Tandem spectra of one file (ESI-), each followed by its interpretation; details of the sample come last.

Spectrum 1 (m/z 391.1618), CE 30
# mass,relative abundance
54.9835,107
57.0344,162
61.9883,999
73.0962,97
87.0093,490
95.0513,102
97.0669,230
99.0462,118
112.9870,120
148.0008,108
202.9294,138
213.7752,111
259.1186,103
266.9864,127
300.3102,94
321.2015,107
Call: Neutral losses: C5H8O4 to 259.1186. By mass alone: 87.0093 C3H3O3-, 57.0344 C3H5O-. No confident formula. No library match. RT = 0.2 min

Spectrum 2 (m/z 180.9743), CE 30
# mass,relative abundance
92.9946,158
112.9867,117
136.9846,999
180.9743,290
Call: Reads as inorganic or metal-containing ion. Confidence 0.80. RT = 0.3 min

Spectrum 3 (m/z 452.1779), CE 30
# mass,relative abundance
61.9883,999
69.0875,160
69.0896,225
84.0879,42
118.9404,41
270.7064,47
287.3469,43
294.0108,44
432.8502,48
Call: Ranked ion formulas (unconfirmed): C18H30NO12- 0.46. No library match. RT = 0.2 min

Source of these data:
Organism or sample type: Homo sapiens
MS platform: Thermo Q Exactive Orbitrap
Study design: Untargeted lipidomics of MiaPaCa-2 pancreatic cancer cells compared between control and cystine limitation stress adapted (CLSA) cells. The study asks how chronic cystine limitation reprograms lipid metabolism.
Sample: strain: MiaPaCa-2; material: pancreatic cancer cells; extract: methanol/MTBE/water lipid extraction (upper MTBE phase); chromatography: Reversed phase; Cadenza CD-C18 HPLC column (3.0 μm) 2.0 mm i.d. x 150 mm length (Imtakt, CD025)
Dataset: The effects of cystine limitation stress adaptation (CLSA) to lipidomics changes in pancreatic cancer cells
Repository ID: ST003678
